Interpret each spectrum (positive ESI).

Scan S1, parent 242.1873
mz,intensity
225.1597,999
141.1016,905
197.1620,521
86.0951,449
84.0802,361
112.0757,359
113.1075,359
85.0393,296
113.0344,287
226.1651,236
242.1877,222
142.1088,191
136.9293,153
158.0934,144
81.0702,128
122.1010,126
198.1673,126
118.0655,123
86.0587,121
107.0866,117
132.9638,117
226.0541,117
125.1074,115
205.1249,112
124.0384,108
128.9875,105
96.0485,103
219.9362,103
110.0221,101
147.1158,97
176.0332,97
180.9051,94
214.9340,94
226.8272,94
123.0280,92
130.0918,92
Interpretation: Likely formula C12H23N3O2 ([M+H]+, ion C12H24N3O2+). This scan alone may not settle the call. Confidence 0.71. Retention time: 1.8 min.

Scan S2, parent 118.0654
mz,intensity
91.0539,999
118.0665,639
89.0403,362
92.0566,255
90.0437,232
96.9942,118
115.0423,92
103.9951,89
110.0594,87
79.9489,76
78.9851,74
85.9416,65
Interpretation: Composition C8H8N+; not identified further. This scan alone may not settle the call. Confidence 0.98. Retention time: 2.0 min.

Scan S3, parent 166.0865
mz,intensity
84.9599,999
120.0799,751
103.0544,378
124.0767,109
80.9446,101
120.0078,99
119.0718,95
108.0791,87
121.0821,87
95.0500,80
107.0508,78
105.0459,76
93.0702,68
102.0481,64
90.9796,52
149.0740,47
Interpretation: Best ion formula, uncertain: C9H12NO2+. This scan alone may not settle the call. Confidence 0.67. Retention time: 1.9 min.

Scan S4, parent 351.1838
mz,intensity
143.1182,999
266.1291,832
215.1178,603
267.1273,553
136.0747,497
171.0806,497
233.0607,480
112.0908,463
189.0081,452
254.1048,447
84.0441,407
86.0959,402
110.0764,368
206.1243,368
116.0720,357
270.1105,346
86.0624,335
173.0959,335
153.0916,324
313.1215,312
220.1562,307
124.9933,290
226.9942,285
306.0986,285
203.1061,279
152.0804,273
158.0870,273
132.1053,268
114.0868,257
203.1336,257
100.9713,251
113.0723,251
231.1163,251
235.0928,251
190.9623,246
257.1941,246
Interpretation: Best ion formula, uncertain: C19H28ClN2O2+. This scan alone may not settle the call. Retention time: 1.6 min.

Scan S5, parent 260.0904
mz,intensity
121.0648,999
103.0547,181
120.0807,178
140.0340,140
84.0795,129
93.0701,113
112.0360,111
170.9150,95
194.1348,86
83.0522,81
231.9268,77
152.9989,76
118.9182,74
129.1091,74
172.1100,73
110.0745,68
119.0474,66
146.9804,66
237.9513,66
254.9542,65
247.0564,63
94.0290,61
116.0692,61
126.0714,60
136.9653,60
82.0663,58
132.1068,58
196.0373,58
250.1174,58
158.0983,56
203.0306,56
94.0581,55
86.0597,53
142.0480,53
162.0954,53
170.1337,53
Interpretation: Likely formula C14H13NO4 ([M+H]+, ion C14H14NO4+). This scan alone may not settle the call. Confidence 0.73. Retention time: 1.9 min.

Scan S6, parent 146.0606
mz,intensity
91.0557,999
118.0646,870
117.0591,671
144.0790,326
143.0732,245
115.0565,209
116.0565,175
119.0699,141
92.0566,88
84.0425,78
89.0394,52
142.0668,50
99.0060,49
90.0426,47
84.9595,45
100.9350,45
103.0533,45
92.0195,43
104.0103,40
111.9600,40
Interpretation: Best ion formula, uncertain: C9H8NO+. This scan alone may not settle the call. Retention time: 2.0 min.

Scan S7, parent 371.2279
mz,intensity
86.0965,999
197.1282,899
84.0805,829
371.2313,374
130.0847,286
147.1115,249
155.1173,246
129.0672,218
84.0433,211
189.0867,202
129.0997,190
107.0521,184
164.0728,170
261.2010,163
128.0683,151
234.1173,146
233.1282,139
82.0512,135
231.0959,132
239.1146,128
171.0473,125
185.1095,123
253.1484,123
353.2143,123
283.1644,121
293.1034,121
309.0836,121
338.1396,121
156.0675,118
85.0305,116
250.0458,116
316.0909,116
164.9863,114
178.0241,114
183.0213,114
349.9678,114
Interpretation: Assigned ions: 197.1282 C10H17N2O2+, 155.1173 C8H15N2O+, 86.0965 C5H12N+, 84.0805 C5H10N+. Best ion formula, uncertain: C17H31N4O5+. Confidence 0.80. Retention time: 1.6 min.

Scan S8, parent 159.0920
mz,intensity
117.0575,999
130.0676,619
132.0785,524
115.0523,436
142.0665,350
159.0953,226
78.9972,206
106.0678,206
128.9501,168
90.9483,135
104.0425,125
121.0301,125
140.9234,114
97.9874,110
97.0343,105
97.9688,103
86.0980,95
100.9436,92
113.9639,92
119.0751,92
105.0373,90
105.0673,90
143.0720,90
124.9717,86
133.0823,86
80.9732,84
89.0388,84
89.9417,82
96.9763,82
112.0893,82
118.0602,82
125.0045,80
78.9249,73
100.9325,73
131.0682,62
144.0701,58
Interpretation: Composition C10H11N2+; not identified further. This scan alone may not settle the call. Some main peaks are unassigned, so the spectrum may be mixed. Retention time: 2.0 min.

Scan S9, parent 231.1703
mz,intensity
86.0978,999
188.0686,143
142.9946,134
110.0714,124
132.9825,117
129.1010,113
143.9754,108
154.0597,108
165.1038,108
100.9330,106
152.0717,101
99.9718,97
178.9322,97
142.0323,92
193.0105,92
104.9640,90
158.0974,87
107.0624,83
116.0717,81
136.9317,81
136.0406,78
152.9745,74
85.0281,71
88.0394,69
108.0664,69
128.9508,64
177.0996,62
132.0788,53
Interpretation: Composition C11H23N2O3+; not identified further. This scan alone may not settle the call. Retention time: 1.6 min.

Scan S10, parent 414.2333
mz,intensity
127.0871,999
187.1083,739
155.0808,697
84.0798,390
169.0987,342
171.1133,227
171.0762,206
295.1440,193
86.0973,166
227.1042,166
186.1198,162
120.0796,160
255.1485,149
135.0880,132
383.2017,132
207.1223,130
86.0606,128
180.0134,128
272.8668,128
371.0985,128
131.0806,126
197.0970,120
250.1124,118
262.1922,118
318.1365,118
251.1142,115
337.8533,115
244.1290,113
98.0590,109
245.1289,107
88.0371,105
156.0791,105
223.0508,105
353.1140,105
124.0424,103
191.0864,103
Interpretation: Best ion formula, uncertain: C18H32N5O6+. This scan alone may not settle the call. Confidence 0.78. Retention time: 1.7 min.

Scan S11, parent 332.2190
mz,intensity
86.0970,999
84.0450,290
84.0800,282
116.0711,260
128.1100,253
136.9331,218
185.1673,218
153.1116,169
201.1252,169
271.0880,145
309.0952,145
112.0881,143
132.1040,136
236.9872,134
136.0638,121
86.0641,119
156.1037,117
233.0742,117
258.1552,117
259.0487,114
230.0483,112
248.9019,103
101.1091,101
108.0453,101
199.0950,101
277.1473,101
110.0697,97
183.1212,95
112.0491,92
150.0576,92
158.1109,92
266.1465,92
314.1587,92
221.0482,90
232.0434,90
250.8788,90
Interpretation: Composition C15H30N3O5+; not identified further. This scan alone may not settle the call. Confidence 0.92. Retention time: 1.9 min.
Possible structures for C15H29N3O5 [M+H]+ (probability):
- Leu-Ser-Leu, CC(C)CC(N)C(=O)NC(CO)C(=O)NC(CC(C)C)C(=O)O 4%
- Ile-Ser-Ile, CCC(C)C(N)C(=O)NC(CO)C(=O)NC(C(=O)O)C(C)CC 3%
- Marimastat, CNC(=O)C(NC(=O)C(CC(C)C)C(O)C(=O)NO)C(C)(C)C 3%
- other 90%

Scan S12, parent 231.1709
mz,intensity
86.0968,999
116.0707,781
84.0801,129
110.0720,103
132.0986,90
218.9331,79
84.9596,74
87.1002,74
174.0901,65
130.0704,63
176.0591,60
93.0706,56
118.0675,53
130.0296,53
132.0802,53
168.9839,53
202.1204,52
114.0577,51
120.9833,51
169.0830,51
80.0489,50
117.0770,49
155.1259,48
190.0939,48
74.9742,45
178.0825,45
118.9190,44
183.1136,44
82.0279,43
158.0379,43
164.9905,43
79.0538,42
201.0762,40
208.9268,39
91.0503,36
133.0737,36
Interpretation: Fragments: 116.0707 C5H10NO2+, 86.0968 C5H12N+. Likely formula C11H22N2O3 ([M+H]+, ion C11H23N2O3+). Class: Carboxylic acids and derivatives. Confidence 0.87. Retention time: 2.0 min.

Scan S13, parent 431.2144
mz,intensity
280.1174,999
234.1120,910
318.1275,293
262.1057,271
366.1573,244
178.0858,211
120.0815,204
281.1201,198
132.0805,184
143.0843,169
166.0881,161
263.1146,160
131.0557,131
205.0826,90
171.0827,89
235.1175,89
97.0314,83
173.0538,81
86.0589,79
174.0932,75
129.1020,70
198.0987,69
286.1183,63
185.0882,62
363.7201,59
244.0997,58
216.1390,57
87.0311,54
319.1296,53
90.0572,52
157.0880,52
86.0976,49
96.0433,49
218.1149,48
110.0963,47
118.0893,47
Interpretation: Best ion formula, uncertain: C18H31N4O8+. This scan alone may not settle the call. Confidence 0.66. Retention time: 1.7 min.
Possible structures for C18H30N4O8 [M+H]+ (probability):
- CCC(C)C(N)C(=O)N1CC(O)CC1C(=O)NCC(=O)NC(CCC(=O)O)C(=O)O (in silico) 10%
- other 90%

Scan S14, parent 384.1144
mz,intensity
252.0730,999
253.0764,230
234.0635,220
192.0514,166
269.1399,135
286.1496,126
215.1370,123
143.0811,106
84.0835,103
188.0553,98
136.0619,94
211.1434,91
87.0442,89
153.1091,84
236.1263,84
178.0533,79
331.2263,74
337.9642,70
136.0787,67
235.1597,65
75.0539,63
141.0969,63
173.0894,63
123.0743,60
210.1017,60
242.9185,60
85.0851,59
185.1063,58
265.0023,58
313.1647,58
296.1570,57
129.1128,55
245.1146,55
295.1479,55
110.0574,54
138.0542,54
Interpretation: Fragment formulas: 252.0730 C9H10N5O4+, 192.0514 C7H6N5O2+, 188.0553 C7H10NO5+, 143.0811 C6H11N2O2+. Likely S-N6-succinyladenosine, O=C(O)CC(Nc1ncnc2c1ncn2C1OC(CO)C(O)C1O)C(=O)O (C14H17N5O8, [M+H]+). Confidence 0.78. Retention time: 1.8 min.
Possible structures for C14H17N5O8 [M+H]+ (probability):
- S-N6-succinyladenosine, O=C(O)CC(Nc1ncnc2c1ncn2C1OC(CO)C(O)C1O)C(=O)O 78%
- Nc1nc2c(c(=O)[nH]1)n(CC=CC(=O)O)c(=O)n2C1OC(CO)C(O)C1O 4%
- other 18%

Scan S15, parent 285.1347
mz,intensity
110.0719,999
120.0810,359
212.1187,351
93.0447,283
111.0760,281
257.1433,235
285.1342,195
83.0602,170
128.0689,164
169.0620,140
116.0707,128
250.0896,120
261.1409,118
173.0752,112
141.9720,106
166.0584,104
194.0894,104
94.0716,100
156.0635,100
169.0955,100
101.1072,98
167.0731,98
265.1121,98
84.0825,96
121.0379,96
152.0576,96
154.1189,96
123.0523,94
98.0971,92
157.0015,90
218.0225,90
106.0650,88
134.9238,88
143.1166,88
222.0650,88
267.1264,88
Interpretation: Best ion formula, uncertain: C15H17N4O2+. Class: Carboxylic acids and derivatives. Confidence 0.59. Retention time: 1.9 min.
Possible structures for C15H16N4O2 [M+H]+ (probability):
- CYCLO(-HIS-PHE), O=C1NC(Cc2cnc[nH]2)C(=O)NC1Cc1ccccc1 40%
- other 60%

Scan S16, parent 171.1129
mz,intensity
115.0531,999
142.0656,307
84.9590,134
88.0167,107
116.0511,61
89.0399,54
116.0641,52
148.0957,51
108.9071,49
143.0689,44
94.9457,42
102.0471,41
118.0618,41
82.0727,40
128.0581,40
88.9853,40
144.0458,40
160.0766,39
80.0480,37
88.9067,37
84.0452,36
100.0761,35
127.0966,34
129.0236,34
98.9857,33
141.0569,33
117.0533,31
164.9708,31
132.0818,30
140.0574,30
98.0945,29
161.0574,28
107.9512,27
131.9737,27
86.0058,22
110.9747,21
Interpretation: Best ion formula, uncertain: C8H15N2O2+. Some main peaks are unassigned, so the spectrum may be mixed. Retention time: 2.1 min.

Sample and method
Organism or sample type: Prevotella bivia
Mass spectrometer: maXis
Sample: strain: Prevotella bivia DNF00188; material: bacterial culture; method: polar C18 reverse phase, positive ESI, maXis Q-ToF; medium: fecal culture medium with bile salts; time: 72 h anaerobic incubation; extract: methanol
Title: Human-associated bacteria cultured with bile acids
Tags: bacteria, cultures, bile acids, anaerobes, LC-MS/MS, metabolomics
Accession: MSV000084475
